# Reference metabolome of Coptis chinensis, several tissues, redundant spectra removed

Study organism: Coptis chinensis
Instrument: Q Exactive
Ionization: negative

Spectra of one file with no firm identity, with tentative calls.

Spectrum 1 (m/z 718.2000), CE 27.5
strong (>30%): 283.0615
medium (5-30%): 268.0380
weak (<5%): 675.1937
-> Ion formula probably C33H36NO17-.
Fragment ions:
- 268.0380: C15H8O5-•
- 283.0615: C16H11O5-

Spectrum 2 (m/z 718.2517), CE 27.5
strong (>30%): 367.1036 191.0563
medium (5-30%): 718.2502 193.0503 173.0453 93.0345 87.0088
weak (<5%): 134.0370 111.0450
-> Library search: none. Ranked ion formulas (unconfirmed): C38H40NO13- (score 0.39, explains 97%). Small ions: 93.0345 C6H5O-, 87.0088 C3H3O3-.

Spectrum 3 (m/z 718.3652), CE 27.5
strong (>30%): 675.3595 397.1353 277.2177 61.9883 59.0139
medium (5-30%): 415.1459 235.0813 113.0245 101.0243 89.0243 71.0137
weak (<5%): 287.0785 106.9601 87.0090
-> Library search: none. Ranked ion formulas (unconfirmed): C34H56NO15- (score 0.87, explains 94%). Under C34H56NO15-: fragments: 675.3595 C33H55O14-, 415.1459 C15H27O13-, 397.1353 C15H25O12-, 287.0785 C12H15O8-, 277.2177 C18H29O2-, 113.0245 C5H5O3-, 101.0243 C4H5O3-, 89.0243 C3H5O3-, 71.0137 C3H3O2-, 59.0139 C2H3O2-. Precursor loses HNCO to 675.3595.

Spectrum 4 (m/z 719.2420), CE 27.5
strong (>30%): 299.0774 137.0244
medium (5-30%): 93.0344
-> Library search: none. Ranked ion formulas (unconfirmed): C31H43O19- (score 0.63, explains 95%); C42H40O9P- (score 0.12, explains 95%). The first would be C31H44O19 as [M-H]-. Under C31H43O19-: assigned ions: 299.0774 C13H15O8-, 137.0244 C7H5O3-, 93.0344 C6H5O-.

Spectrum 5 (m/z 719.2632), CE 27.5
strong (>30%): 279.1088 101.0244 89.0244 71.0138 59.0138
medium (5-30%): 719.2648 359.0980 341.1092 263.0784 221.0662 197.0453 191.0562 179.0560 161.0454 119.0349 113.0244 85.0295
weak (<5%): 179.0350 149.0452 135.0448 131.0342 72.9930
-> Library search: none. Ranked ion formulas (unconfirmed): C28H47O21- (score 0.57, explains 98%); C29H43N4O17- (score 0.32, explains 100%). Under C28H47O21-: fragments: 359.0980 C15H19O10-, 341.1092 C12H21O11-, 279.1088 C11H19O8-, 263.0784 C10H15O8-, 221.0662 C8H13O7-, 197.0453 C9H9O5-, 191.0562 C7H11O6-, 179.0560 C6H11O6-, 161.0454 C6H9O5-, 119.0349 C4H7O4-, 113.0244 C5H5O3-, 101.0244 C4H5O3-, 89.0244 C3H5O3-, 85.0295 C4H5O2-, 72.9930 C2HO3-, 71.0138 C3H3O2-, 59.0138 C2H3O2-.

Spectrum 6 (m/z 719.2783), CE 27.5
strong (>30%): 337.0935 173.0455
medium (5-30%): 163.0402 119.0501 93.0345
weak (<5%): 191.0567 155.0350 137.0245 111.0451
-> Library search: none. Ranked ion formulas (unconfirmed): C32H47O18- (score 0.72, explains 100%). Under C32H47O18-: fragments: 337.0935 C16H17O8-, 173.0455 C7H9O5-, 163.0402 C9H7O3-, 155.0350 C7H7O4-, 137.0245 C7H5O3-, 119.0501 C8H7O-, 93.0345 C6H5O-.

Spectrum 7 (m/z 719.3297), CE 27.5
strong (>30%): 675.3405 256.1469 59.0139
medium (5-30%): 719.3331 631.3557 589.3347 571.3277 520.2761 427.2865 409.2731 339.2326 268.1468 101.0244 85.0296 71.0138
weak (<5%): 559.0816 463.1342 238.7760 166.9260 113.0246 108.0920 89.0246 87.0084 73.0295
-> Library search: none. Ranked ion formulas (unconfirmed): C39H51N4O5S2- (score 0.25, explains 97%). Precursor loses CO2 to 675.3405. Small ions: 101.0244 C4H5O3-, 85.0296 C4H5O2-, 71.0138 C3H3O2-, 59.0139 C2H3O2-.

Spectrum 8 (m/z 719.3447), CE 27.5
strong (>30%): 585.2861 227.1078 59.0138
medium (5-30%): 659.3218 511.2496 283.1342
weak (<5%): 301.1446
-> Tentatively CC(C)(c1ccc(OCC(O)CO)cc1)c1ccc(OCC(O)COc2ccc(C(C)(C)c3ccc(OCC(O)CO)cc3)cc2)cc1 (C39H48O9, [M+CH3COO]-).
Possible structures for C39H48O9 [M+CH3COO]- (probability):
- 54% CC(C)(c1ccc(OCC(O)CO)cc1)c1ccc(OCC(O)COc2ccc(C(C)(C)c3ccc(OCC(O)CO)cc3)cc2)cc1
- 46% something else
Fragment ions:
- 59.0138: C2H3O2-
- 227.1078: C15H15O2-
- 283.1342: C18H19O3-
- 511.2496: C33H35O5-
- 585.2861: C36H41O7-
- 659.3218: C39H47O9-

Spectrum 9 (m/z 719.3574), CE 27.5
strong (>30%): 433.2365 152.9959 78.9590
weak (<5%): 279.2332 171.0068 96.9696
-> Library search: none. Ranked ion formulas (unconfirmed): C38H56O11P- (score 0.52, explains 100%). The first would be C38H57O11P as [M-H]-. Under C38H56O11P-: fragments: 433.2365 C21H38O7P-, 152.9959 C3H6O5P-, 78.9590 O3P-.

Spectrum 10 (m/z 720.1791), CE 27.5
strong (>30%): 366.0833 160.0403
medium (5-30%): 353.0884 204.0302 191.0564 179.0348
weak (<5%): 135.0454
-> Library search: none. Ranked ion formulas (unconfirmed): C32H34NO18- (score 0.56, explains 100%). The first would be C32H35NO18 as [M-H]-. Under C32H34NO18-: peaks explained: 366.0833 C16H16NO9-, 353.0884 C16H17O9-, 204.0302 C10H6NO4-, 191.0564 C7H11O6-, 179.0348 C9H7O4-, 160.0403 C9H6NO2-.

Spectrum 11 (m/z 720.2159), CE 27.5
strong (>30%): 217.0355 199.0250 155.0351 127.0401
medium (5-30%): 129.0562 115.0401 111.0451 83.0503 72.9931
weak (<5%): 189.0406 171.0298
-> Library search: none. Ranked ion formulas (unconfirmed): C33H38NO17- (score 0.61, explains 93%). The first would be C33H39NO17 as [M-H]-. Under C33H38NO17-: peaks explained: 217.0355 C8H9O7-, 199.0250 C8H7O6-, 171.0298 C7H7O5-, 155.0351 C7H7O4-, 129.0562 C6H9O3-, 127.0401 C6H7O3-, 115.0401 C5H7O3-, 111.0451 C6H7O2-, 83.0503 C5H7O-, 72.9931 C2HO3-.

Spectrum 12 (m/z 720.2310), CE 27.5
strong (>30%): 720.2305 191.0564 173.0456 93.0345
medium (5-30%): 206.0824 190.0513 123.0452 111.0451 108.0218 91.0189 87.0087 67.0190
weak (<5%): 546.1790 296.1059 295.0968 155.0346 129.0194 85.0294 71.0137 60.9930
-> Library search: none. Ranked ion formulas (unconfirmed): C37H38NO14- (score 0.33, explains 100%). Small ions: 123.0452 C7H7O2-, 111.0451 C6H7O2-, 93.0345 C6H5O-, 87.0087 C3H3O3-, 67.0190 C4H3O-.

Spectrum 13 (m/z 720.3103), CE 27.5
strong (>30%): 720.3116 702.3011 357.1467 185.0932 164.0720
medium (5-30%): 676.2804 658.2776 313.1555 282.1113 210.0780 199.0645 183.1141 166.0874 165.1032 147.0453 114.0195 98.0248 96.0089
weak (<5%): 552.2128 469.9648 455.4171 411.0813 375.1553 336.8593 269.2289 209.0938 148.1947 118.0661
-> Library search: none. Ranked ion formulas (unconfirmed): C36H45F3N3O9- (score 0.85, explains 97%). The first would be C36H46F3N3O9 as [M-H]-. Under C36H45F3N3O9-: assigned ions: 702.3011 C36H43F3N3O8-, 658.2776 C34H39F3N3O7-, 313.1555 C18H21N2O3-, 269.2289 C17H30FO-, 185.0932 C8H13N2O3-, 183.1141 C9H15N2O2-, 166.0874 C9H12NO2-, 165.1032 C9H13N2O-, 147.0453 C9H7O2-, 118.0661 C8H8N-, 114.0195 C4H4NO3-, 98.0248 C4H4NO2-, 96.0089 C4H2NO2-. Precursor loses H2O to 702.3011.

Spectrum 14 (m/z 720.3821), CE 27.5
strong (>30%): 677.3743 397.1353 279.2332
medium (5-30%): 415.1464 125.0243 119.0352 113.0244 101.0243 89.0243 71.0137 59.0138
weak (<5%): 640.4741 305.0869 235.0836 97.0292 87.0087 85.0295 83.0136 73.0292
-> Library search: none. No confident formula. Small ions: 125.0243 C6H5O3-, 119.0352 C4H7O4-, 113.0244 C5H5O3-, 101.0243 C4H5O3-, 89.0243 C3H5O3-, 71.0137 C3H3O2-, 59.0138 C2H3O2-.

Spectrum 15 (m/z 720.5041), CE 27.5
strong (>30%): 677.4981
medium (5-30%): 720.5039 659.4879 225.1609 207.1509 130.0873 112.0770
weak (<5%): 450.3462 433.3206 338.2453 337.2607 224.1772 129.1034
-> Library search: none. No confident formula. Precursor loses HNCO to 677.4981. Small ions: 130.0873 C6H12NO2-, 112.0770 C6H10NO-.

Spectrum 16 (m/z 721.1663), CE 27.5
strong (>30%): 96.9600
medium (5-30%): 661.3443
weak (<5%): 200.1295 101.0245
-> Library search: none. Ranked ion formulas (unconfirmed): C29H37O19S- (score 0.34, explains 80%).

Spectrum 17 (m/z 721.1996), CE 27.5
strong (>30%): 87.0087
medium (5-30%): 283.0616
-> Ion formula probably C33H37O18-.
Fragment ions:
- 87.0087: C3H3O3-
- 283.0616: C16H11O5-

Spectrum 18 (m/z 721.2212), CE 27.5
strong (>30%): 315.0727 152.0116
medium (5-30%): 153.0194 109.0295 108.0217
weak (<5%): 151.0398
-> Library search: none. Ranked ion formulas (unconfirmed): C30H41O20- (score 0.54, explains 97%). The first would be C30H42O20 as [M-H]-. Under C30H41O20-: fragment formulas: 315.0727 C13H15O9-, 153.0194 C7H5O4-, 109.0295 C6H5O2-.

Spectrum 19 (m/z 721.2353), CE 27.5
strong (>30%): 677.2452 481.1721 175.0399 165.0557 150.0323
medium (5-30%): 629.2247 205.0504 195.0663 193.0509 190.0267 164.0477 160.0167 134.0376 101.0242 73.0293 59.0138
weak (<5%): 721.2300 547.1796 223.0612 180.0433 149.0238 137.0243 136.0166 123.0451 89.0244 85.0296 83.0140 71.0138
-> Likely formula C34H42O17 ([M-H]-, ion C34H41O17-). Class: Cinnamic acids and derivatives.
Fragment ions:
- 59.0138: C2H3O2-
- 73.0293: C3H5O2-
- 101.0242: C4H5O3-
- 134.0376: C8H6O2-•
- 150.0323: C8H6O3-•
- 165.0557: C9H9O3-
- 175.0399: C10H7O3-
- 193.0509: C10H9O4-
- 195.0663: C10H11O4-
- 205.0504: C11H9O4-
- 223.0612: C11H11O5-
- 481.1721: C23H29O11-
- 629.2247: C32H37O13-
- 677.2452: C33H41O15-
- 721.2300: C34H41O17- precursor
